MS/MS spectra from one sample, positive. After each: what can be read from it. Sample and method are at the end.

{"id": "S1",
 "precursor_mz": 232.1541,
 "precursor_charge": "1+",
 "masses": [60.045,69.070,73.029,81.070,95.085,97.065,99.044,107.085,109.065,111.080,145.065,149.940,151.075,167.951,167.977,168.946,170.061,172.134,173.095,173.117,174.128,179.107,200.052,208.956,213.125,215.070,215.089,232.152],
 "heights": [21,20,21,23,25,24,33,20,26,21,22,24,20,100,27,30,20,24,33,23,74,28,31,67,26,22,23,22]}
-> Best ion formula, uncertain: C11H22NO4+. Elutes at 2.2 min.

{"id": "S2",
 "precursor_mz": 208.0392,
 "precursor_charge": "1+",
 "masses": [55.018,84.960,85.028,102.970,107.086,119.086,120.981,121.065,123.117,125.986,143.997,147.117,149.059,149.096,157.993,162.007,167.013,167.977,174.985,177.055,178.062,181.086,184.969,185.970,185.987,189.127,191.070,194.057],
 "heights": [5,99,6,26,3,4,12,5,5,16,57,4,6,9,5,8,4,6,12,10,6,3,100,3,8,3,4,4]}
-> By mass alone: 85.028 C4H5O2+, 55.018 C3H3O+. Formula: undetermined. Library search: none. Elutes at 2.2 min.

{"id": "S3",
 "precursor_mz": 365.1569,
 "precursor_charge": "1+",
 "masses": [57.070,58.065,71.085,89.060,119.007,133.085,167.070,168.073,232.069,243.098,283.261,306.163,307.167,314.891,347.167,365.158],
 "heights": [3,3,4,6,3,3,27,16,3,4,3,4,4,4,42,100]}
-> The ion is C14H30KO8+. Another ion of the same compound would help confirm this. Elutes at 2.2 min.

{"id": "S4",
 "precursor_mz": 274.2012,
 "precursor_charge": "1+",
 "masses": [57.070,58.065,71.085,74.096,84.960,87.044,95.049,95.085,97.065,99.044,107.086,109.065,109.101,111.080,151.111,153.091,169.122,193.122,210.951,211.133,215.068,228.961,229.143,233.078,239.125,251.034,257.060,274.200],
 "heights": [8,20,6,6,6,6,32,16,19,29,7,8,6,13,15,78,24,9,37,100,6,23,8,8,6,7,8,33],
 "ion": ["C4H9+","","C5H11+","","","C4H7O2+","C6H7O+","C7H11+","C6H9O+","C5H7O2+","C8H11+","C7H9O+","C8H13+","C7H11O+","","","C10H17O2+","C12H17O2+ loss of C2H11NO2","","C12H19O3+ loss of C2H9NO","","","C12H21O4+ loss of C2H7N","","","","","precursor"]}
-> Best ion formula, uncertain: C14H28NO4+. Confidence 0.81. Elutes at 2.1 min.

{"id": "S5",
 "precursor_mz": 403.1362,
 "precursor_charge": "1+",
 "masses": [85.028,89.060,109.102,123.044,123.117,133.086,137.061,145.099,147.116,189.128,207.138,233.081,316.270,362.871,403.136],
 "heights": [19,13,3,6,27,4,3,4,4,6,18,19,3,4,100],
 "ion": ["C4H5O2+","C4H9O2+","C8H13+","C7H7O2+","C9H15+","C6H13O3+","","","C11H15+","C13H17O+","C13H19O2+","C13H13O4+","","","precursor"]}
-> Best ion formula, uncertain: C19H24NaO8+. A better scan would help confirm this. Confidence 0.79. Elutes at 2.2 min.

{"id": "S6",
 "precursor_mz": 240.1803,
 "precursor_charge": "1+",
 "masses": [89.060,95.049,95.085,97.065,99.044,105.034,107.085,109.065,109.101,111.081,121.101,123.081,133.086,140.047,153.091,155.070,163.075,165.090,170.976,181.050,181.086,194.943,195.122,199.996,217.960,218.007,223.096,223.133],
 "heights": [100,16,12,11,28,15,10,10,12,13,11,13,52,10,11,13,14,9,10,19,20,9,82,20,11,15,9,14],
 "ion": ["C4H9O2+","C6H7O+","C7H11+","C6H9O+","C5H7O2+","","C8H11+","C7H9O+","C8H13+","C7H11O+","C9H13+","C8H11O+","","","","","","","","","","","C8H19O5+ loss of C2H7N","","","","",""]}
-> Ion C10H26NO5+, likely [M+NH4]+ of C10H22O5; structure open. A better scan would help confirm this. Confidence 0.87. Elutes at 2.2 min.
Structure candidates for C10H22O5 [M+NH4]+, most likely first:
- 3,6,9,12-Tetraoxatetradecan-1-ol, CCOCCOCCOCCOCCO: 26%
- none of these: 74%

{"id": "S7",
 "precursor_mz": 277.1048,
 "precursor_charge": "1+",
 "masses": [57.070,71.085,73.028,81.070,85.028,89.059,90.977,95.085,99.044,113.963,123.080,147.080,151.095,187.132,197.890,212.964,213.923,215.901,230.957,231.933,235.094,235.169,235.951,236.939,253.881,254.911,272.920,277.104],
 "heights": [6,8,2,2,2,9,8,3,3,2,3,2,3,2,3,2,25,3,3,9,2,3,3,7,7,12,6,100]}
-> Best ion formula, uncertain: C10H22KO6+. Another ion of the same compound would help confirm this. Elutes at 2.2 min.

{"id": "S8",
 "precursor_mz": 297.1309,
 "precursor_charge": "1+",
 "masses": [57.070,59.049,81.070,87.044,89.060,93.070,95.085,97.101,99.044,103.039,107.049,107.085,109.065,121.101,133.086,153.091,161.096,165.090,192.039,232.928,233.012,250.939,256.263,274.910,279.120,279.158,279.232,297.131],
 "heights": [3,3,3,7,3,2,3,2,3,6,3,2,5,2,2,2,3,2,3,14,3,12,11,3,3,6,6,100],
 "ion": ["C4H9+","C3H7O+","C6H9+","C4H7O2+","C4H9O2+","C7H9+","C7H11+","C7H13+","C5H7O2+","C4H7O3+","C7H7O+","C8H11+","C7H9O+","C9H13+","C6H13O3+","C9H13O2+","C11H13O+","C10H13O2+","","","","","","","C13H20NaO5+ loss of H2O","","","precursor"]}
-> Best ion formula, uncertain: C13H22NaO6+. A better scan would help confirm this. Confidence 0.86. Elutes at 2.1 min.

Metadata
Source given for the study: built environment
Acquired on: Q Exactive
Sample: material: metal surface swab; setting: research building; surface location: freezer_room_doorhandle; method: C18 positive ESI Q Exactive Plus; extract: 50% ethanol
Study: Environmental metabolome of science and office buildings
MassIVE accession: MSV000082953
